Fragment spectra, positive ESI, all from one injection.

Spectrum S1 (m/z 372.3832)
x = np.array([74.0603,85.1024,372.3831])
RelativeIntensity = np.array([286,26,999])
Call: Ion C23H50NO2+, likely [M+H]+ of C23H49NO2; structure open. RT = 1204 s.
Assigned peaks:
- m/z 372.3831 C23H50NO2+ precursor
- m/z 74.0603 C3H8NO+

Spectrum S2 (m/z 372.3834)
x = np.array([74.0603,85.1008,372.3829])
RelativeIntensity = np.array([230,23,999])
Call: Ion C23H50NO2+, likely [M+H]+ of C23H49NO2; structure open. RT = 1205 s.
Assigned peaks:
- m/z 372.3829 C23H50NO2+ precursor
- m/z 85.1008 C6H13+
- m/z 74.0603 C3H8NO+

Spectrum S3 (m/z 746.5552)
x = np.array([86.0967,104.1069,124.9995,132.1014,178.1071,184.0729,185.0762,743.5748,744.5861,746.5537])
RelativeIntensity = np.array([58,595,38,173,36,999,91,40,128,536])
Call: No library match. No confident formula. By mass alone: 104.1069 C5H14NO+, 86.0967 C5H12N+. Possible markers: 104.1069 (choline). RT = 1207 s

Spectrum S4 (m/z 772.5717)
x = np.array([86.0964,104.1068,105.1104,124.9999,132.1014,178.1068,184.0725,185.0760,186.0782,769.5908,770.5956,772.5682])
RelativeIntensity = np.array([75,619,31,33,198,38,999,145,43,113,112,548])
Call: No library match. No confident formula. By mass alone: 104.1068 C5H14NO+, 86.0964 C5H12N+. Possible markers: 104.1068 (choline). RT = 1208 s

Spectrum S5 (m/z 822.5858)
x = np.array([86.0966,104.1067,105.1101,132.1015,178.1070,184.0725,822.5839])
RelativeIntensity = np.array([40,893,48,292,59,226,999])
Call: Best ion formula, uncertain: C50H80NO8+. RT = 1209 s.
Assigned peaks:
- m/z 822.5839 C50H80NO8+ precursor
- m/z 178.1070 C7H16NO4+
- m/z 132.1015 C6H14NO2+
- m/z 104.1067 C5H14NO+
- m/z 86.0966 C5H12N+

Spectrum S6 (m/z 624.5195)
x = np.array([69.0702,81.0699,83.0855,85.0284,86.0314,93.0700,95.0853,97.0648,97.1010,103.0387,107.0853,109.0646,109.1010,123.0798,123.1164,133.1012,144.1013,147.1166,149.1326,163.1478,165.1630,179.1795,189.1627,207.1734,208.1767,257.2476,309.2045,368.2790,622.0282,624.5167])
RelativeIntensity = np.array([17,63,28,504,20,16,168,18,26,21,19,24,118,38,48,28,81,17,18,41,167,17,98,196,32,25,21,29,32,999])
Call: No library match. No confident formula. By mass alone: 163.1478 C12H19+, 133.1012 C10H13+, 123.1164 C9H15+, 109.1010 C8H13+, 97.1010 C7H13+, 95.0853 C7H11+, 85.0284 C4H5O2+, 83.0855 C6H11+, 81.0699 C6H9+. RT = 1209 s

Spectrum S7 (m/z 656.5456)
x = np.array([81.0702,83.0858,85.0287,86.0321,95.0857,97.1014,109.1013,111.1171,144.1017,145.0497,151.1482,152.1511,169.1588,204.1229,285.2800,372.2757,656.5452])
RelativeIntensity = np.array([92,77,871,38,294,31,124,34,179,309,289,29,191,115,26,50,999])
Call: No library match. No confident formula. By mass alone: 169.1588 C11H21O+, 151.1482 C11H19+, 145.0497 C6H9O4+, 144.1017 C7H14NO2+, 109.1013 C8H13+, 95.0857 C7H11+, 85.0287 C4H5O2+, 83.0858 C6H11+, 81.0702 C6H9+. RT = 1216 s

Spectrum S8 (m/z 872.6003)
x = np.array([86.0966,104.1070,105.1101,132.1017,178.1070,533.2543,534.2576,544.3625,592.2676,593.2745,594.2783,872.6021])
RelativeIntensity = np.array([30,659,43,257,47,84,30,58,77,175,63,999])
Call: Best ion formula, uncertain: C54H82NO8+. RT = 1220 s.
Assigned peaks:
- m/z 872.6021 C54H82NO8+ precursor
- m/z 544.3625 C32H50NO6+
- m/z 533.2543 C32H37O7+
- m/z 178.1070 C7H16NO4+
- m/z 132.1017 C6H14NO2+
- m/z 104.1070 C5H14NO+
- m/z 86.0966 C5H12N+

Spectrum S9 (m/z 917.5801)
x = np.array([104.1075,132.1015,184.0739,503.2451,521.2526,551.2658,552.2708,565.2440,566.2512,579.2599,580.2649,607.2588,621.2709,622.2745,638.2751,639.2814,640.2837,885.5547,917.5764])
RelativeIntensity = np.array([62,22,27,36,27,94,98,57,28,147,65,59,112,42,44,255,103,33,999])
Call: Best ion formula, uncertain: C56H77N4O7+. Likely class: Tetrapyrroles and derivatives. A better scan would help confirm this. RT = 1227 s.
Assigned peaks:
- m/z 917.5764 C56H77N4O7+ precursor
- m/z 885.5547 C55H73N4O6+ loss of CH4O
- m/z 639.2814 C36H39N4O7+
- m/z 638.2751 C36H38N4O7+•
- m/z 621.2709 C36H37N4O6+
- m/z 607.2588 C37H37NO7+•
- m/z 579.2599 C34H35N4O5+
- m/z 566.2512 C33H34N4O5+•
- m/z 565.2440 C33H33N4O5+
- m/z 552.2708 C30H38N3O7+
- m/z 551.2658 C33H35N4O4+
- m/z 521.2526 C31H37O7+
- m/z 503.2451 C32H31N4O2+
- m/z 132.1015 C6H14NO2+
- m/z 104.1075 C5H14NO+
Structure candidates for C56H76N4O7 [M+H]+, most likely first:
- C=Cc1c(C)c2cc3nc(c4c5nc(cc6[nH]c(cc1[nH]2)c(C)c6CC)C(C)=C5C(=O)OC4(OC)C(=O)OC)C(CCC(=O)OCC=C(C)CCCC(C)CCCC(C)CCCC(C)C)C3C: 0.26
- C=Cc1c2[nH]c(c1C)C=C1N=C(C(=C(O)C(=O)OC)C3=NC(=CC4=NC(=C2)C(C)=C4CC)C(C)=C3C(=O)OC)C(CCC(=O)OCC=C(C)CCCC(C)CCCC(C)CCCC(C)C)C1C: 0.17
- not listed: 0.57

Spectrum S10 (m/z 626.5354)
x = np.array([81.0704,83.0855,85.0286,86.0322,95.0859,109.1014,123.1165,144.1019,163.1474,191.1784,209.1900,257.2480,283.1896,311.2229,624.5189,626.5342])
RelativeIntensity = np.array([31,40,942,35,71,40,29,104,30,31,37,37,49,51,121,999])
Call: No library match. Formula candidates: C37H72NO6+ 0.63. Assuming C37H72NO6+: fragments: 311.2229 C18H31O4+, 283.1896 C16H27O4+, 109.1014 C8H13+, 95.0859 C7H11+, 85.0286 C4H5O2+, 83.0855 C6H11+. RT = 1230 s

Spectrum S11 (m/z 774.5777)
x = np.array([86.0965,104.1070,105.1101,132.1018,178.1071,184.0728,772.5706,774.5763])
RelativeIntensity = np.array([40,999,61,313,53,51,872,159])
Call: Best ion formula, uncertain: C46H78NO8+. RT = 1231 s

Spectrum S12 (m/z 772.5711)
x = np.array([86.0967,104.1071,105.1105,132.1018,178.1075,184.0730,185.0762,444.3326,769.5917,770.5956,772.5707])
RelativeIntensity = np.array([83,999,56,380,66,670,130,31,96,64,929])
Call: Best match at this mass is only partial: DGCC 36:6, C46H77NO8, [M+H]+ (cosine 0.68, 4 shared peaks). No confident formula. By mass alone: 132.1018 C6H14NO2+, 104.1071 C5H14NO+, 86.0967 C5H12N+. Possible markers: 104.1071 (choline). RT = 1234 s

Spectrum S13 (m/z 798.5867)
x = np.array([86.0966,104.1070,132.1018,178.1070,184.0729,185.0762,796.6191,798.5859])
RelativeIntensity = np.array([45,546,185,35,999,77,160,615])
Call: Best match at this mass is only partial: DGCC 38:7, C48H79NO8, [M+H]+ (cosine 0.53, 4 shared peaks). No confident formula. By mass alone: 132.1018 C6H14NO2+, 104.1070 C5H14NO+. Possible markers: 104.1070 (choline). RT = 1235 s

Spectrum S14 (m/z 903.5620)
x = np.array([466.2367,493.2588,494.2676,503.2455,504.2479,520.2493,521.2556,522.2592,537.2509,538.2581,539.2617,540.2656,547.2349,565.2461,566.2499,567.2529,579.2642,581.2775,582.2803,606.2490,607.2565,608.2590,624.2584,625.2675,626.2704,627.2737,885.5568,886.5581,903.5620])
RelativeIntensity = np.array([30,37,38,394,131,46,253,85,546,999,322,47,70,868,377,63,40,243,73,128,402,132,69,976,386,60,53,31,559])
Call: Tentatively C=Cc1c(C)c2cc3nc(c4c5nc(cc6[nH]c(cc1[nH]2)c(C)c6CC)C(C)=C5C(=O)OC4(O)C(=O)OC)C(CCC(=O)OCC=C(C)CCCC(C)CCCC(C)CCCC(C)C)C3C or a related isomer (C55H74N4O7, [M+H]+). RT = 1236 s.
Assigned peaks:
- m/z 903.5620 C55H75N4O7+ precursor
- m/z 625.2675 C35H37N4O7+
- m/z 607.2565 C35H35N4O6+
- m/z 606.2490 C37H36NO7+
- m/z 547.2349 C33H31N4O4+
- m/z 538.2581 C34H36NO5+
- m/z 537.2509 C32H33N4O4+
- m/z 521.2556 C32H33N4O3+
- m/z 520.2493 C34H34NO4+
Structure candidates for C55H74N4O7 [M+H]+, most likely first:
- C=Cc1c(C)c2cc3nc(c4c5nc(cc6[nH]c(cc1[nH]2)c(C)c6CC)C(C)=C5C(=O)OC4(O)C(=O)OC)C(CCC(=O)OCC=C(C)CCCC(C)CCCC(C)CCCC(C)C)C3C: 0.60
- not listed: 0.40

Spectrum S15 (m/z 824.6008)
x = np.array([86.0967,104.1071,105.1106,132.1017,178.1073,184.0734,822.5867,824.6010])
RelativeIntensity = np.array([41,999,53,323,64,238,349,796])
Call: Best ion formula, uncertain: C50H82NO8+. RT = 1236 s.
Assigned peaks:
- m/z 824.6010 C50H82NO8+ precursor
- m/z 178.1073 C7H16NO4+
- m/z 132.1017 C6H14NO2+
- m/z 104.1071 C5H14NO+
- m/z 86.0967 C5H12N+

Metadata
Source: Orbicella faveolata
Instrument: impact II
Preparation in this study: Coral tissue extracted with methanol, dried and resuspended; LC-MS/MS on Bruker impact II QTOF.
Run details: health: SCTLD present; setting: Sand; material: coral tissue extract; treatment: amoxicillin; time: Winter
Project: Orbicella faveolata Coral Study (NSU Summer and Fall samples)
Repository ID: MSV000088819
